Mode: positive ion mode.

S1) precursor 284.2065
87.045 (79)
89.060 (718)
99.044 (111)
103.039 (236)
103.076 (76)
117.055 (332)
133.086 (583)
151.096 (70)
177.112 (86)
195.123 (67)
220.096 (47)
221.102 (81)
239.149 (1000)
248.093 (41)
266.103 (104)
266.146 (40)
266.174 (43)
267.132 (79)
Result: Likely formula C12H26O6 ([M+NH4]+, ion C12H30NO6+). Estimated probability 0.90. RT 2.3 min.
Assigned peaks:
m/z 239.149 C10H23O6+ loss of C2H7N
m/z 195.123 C8H19O5+ loss of C4H11NO
m/z 151.096 C6H15O4+
m/z 133.086 C6H13O3+
m/z 117.055 C5H9O3+
m/z 103.076 C5H11O2+
m/z 103.039 C4H7O3+
m/z 99.044 C5H7O2+
m/z 89.060 C4H9O2+
m/z 87.045 C4H7O2+

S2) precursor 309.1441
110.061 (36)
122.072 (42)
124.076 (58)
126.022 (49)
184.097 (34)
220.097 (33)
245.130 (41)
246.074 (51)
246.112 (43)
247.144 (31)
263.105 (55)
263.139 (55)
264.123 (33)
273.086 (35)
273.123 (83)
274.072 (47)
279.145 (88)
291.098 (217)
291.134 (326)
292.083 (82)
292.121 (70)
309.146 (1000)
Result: Ion formula C15H21N2O5+; adduct and structure open. A better scan would help confirm this. Estimated probability 0.97. RT 2.3 min.
Assigned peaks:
m/z 309.146 C15H21N2O5+ (precursor)
m/z 291.134 C15H19N2O4+ loss of H2O
m/z 273.123 C15H17N2O3+ loss of 2 H2O
m/z 264.123 C14H18NO4+ loss of CH3NO
m/z 263.139 C14H19N2O3+ loss of CH2O2
m/z 247.144 C14H19N2O2+ loss of CH2O3
m/z 246.112 C14H16NO3+ loss of CH5NO2
m/z 220.097 C12H14NO3+ loss of C3H7NO2
m/z 184.097 C9H14NO3+
m/z 124.076 C7H10NO+
m/z 110.061 C6H8NO+

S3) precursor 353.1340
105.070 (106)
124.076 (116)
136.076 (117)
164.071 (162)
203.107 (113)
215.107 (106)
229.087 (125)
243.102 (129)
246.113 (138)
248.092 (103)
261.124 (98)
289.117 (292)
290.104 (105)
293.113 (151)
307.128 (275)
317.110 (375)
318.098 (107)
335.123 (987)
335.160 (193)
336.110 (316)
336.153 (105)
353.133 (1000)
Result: Tentative composition C16H21N2O7+. Estimated probability 0.60. RT 2.3 min.
Assigned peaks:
m/z 353.133 C16H21N2O7+ (precursor)
m/z 335.123 C16H19N2O6+ loss of H2O
m/z 318.098 C16H16NO6+ loss of H2O + NH3
m/z 307.128 C15H19N2O5+ loss of CH2O2
m/z 293.113 C14H17N2O5+ loss of C2H4O2
m/z 289.117 C12H19NO7+•
m/z 261.124 C14H17N2O3+ loss of C2H4O4
m/z 248.092 C13H14NO4+
m/z 246.113 C14H16NO3+
m/z 243.102 C15H15O3+
m/z 229.087 C14H13O3+
m/z 215.107 C14H15O2+
m/z 203.107 C13H15O2+
m/z 164.071 C9H10NO2+
m/z 136.076 C8H10NO+
m/z 124.076 C7H10NO+
m/z 105.070 C8H9+

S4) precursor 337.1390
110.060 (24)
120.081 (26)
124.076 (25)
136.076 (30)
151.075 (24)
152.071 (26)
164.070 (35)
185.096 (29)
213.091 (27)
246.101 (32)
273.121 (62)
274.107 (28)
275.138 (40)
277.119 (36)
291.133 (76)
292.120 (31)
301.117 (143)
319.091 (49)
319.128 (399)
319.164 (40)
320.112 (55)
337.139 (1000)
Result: Likely formula C16H20N2O6 ([M+H]+, ion C16H21N2O6+). Estimated probability 0.77. RT 2.3 min.
Assigned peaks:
m/z 337.139 C16H21N2O6+ (precursor)
m/z 320.112 C16H18NO6+ loss of NH3
m/z 319.128 C16H19N2O5+ loss of H2O
m/z 277.119 C14H17N2O4+ loss of C2H4O2
m/z 275.138 C15H19N2O3+ loss of CH2O3
m/z 274.107 C15H16NO4+ loss of CH5NO2
m/z 273.121 C12H19NO6+•
m/z 213.091 C14H13O2+
m/z 185.096 C13H13O+
m/z 164.070 C9H10NO2+
m/z 152.071 C8H10NO2+
m/z 151.075 C9H11O2+
m/z 136.076 C8H10NO+
m/z 124.076 C7H10NO+
m/z 120.081 C8H10N+
m/z 110.060 C6H8NO+

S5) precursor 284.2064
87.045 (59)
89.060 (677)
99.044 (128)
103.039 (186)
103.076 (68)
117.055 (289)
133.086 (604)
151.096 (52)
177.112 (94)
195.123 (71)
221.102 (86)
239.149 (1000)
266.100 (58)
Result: Likely formula C12H26O6 ([M+NH4]+, ion C12H30NO6+). Estimated probability 0.90. RT 2.4 min.
Assigned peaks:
m/z 239.149 C10H23O6+ loss of C2H7N
m/z 195.123 C8H19O5+ loss of C4H11NO
m/z 151.096 C6H15O4+
m/z 133.086 C6H13O3+
m/z 117.055 C5H9O3+
m/z 103.076 C5H11O2+
m/z 103.039 C4H7O3+
m/z 99.044 C5H7O2+
m/z 89.060 C4H9O2+
m/z 87.045 C4H7O2+

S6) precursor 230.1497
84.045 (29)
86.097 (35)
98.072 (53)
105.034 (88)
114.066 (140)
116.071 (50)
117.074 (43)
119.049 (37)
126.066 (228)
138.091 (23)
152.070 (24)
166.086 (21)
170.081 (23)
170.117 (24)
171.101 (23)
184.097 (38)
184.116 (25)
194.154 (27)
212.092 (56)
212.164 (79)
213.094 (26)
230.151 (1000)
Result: Tentative composition C10H20N3O3+. The call may need more than this one scan. Estimated probability 0.82. RT 2.4 min.
Assigned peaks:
m/z 230.151 C10H20N3O3+ (precursor)
m/z 184.097 C9H14NO3+ loss of CH6N2
m/z 171.101 C9H15O3+ loss of CH5N3
m/z 170.117 C9H16NO2+ loss of CH4N2O
m/z 170.081 C8H12NO3+ loss of C2H8N2
m/z 166.086 C9H12NO2+ loss of CH8N2O
m/z 152.070 C8H10NO2+ loss of C2H10N2O
m/z 138.091 C8H12NO+ loss of C2H8N2O2
m/z 126.066 C5H8N3O+
m/z 119.049 C8H7O+
m/z 116.071 C5H10NO2+
m/z 114.066 C4H8N3O+
m/z 105.034 C7H5O+
m/z 98.072 C4H8N3+
m/z 86.097 C5H12N+
m/z 84.045 C4H6NO+

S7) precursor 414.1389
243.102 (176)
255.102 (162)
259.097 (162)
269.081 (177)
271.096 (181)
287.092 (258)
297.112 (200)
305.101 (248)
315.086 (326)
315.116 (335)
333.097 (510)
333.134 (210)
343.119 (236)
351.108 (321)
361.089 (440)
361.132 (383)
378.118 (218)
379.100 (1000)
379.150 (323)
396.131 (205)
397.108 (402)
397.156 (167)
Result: Ion formula C18H24NO10+; adduct and structure open. RT 2.4 min.

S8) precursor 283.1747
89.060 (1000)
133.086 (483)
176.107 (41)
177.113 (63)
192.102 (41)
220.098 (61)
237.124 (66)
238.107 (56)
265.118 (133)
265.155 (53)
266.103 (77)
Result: Candidate ion formulas, none certain: C12H27O7+ 0.63. Top candidate: [M+H]+ of C12H26O7. Under C12H27O7+: main product ions: 177.113 C8H17O4+, 133.086 C6H13O3+, 89.060 C4H9O2+. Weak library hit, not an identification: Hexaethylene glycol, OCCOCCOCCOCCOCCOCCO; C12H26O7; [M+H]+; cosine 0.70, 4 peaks. RT 2.4 min.

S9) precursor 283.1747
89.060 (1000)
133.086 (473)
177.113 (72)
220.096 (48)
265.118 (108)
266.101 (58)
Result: [M+H]+ of C12H26O7, probably Hexaethylene glycol, OCCOCCOCCOCCOCCOCCO. Likely class: Organooxygen compounds. Estimated probability 0.82. RT 2.5 min.
Assigned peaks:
m/z 177.113 C8H17O4+
m/z 133.086 C6H13O3+
m/z 89.060 C4H9O2+
Possible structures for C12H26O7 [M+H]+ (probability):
Hexaethylene glycol, OCCOCCOCCOCCOCCOCCO, p=82%
not listed, p=18%

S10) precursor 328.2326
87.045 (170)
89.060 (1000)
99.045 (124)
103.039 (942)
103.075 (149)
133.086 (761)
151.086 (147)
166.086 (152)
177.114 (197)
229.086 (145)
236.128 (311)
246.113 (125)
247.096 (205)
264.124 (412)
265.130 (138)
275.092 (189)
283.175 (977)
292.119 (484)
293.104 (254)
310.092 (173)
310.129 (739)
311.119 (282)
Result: Likely formula C14H30O7 ([M+NH4]+, ion C14H34NO7+). Likely class: Organooxygen compounds. Estimated probability 0.90. RT 2.6 min.
Assigned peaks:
m/z 283.175 C12H27O7+ loss of C2H7N
m/z 166.086 C9H12NO2+
m/z 133.086 C6H13O3+
m/z 103.075 C5H11O2+
m/z 103.039 C4H7O3+
m/z 99.045 C5H7O2+
m/z 89.060 C4H9O2+
m/z 87.045 C4H7O2+

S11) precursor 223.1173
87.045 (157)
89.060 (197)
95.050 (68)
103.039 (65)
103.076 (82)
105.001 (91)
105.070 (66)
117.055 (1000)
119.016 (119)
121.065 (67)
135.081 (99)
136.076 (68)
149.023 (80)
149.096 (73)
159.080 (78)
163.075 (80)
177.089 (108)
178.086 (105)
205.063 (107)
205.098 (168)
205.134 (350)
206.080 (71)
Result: By mass alone: 136.076 C8H10NO+, 135.081 C9H11O+, 117.055 C5H9O3+, 103.076 C5H11O2+, 103.039 C4H7O3+, 95.050 C6H7O+, 89.060 C4H9O2+, 87.045 C4H7O2+. Formula: undetermined. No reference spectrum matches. RT 2.8 min.

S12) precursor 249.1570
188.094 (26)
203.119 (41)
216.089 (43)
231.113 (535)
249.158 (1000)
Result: Tentative composition C12H22N2NaO2+. Another ion of the same compound would help confirm this. RT 2.9 min.

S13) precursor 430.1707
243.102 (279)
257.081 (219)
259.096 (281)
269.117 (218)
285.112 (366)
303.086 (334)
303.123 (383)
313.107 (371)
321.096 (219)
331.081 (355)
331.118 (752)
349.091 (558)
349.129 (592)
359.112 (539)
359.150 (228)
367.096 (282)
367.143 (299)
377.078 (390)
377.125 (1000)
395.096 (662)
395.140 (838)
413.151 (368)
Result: Likely formula C19H24O10 ([M+NH4]+, ion C19H28NO10+). Estimated probability 0.97. RT 2.9 min.
Assigned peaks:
m/z 359.112 C19H19O7+ loss of H9NO3
m/z 349.129 C18H21O7+ loss of CH7NO3
m/z 349.091 C17H17O8+ loss of C2H11NO2
m/z 331.118 C18H19O6+ loss of CH9NO4
m/z 331.081 C17H15O7+ loss of C2H13NO3
m/z 321.096 C16H17O7+
m/z 313.107 C18H17O5+
m/z 303.123 C17H19O5+
m/z 303.086 C16H15O6+
m/z 285.112 C17H17O4+
m/z 269.117 C17H17O3+

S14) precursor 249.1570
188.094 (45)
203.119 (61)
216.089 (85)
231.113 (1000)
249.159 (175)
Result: Tentative composition C12H22N2NaO2+. Another ion of the same compound would help confirm this. Much of the strong signal is not assigned to this ion. RT 3.0 min.

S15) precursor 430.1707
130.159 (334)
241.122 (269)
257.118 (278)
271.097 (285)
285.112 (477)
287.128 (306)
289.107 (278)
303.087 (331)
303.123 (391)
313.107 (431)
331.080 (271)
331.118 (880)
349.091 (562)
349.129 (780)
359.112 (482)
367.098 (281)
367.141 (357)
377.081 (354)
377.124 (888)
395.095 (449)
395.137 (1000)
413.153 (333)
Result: Ion formula C19H28NO10+; adduct and structure open. Estimated probability 1.00. RT 3.0 min.
Assigned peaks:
m/z 377.124 C19H21O8+ loss of 2 H2O + NH3
m/z 359.112 C19H19O7+ loss of H9NO3
m/z 349.129 C18H21O7+ loss of CH7NO3
m/z 349.091 C17H17O8+ loss of C2H11NO2
m/z 331.118 C18H19O6+ loss of CH9NO4
m/z 313.107 C18H17O5+
m/z 303.123 C17H19O5+
m/z 303.087 C16H15O6+
m/z 289.107 C16H17O5+
m/z 287.128 C17H19O4+
m/z 285.112 C17H17O4+
m/z 271.097 C16H15O4+
m/z 257.118 C16H17O3+
m/z 241.122 C16H17O2+

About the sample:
Source given for the study: environmental samples
Mass spectrometer: Q Exactive
Study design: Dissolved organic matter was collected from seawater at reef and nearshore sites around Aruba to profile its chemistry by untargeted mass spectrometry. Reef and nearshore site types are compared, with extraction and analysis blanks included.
Sample metadata: depth (m): 10; extract: solid phase extraction (PPL), methanol elution; material: seawater dissolved organic matter; method: C18 reverse phase, Q Exactive; setting: nearshore
Title: DOM samples from Aruba 2019
Accession: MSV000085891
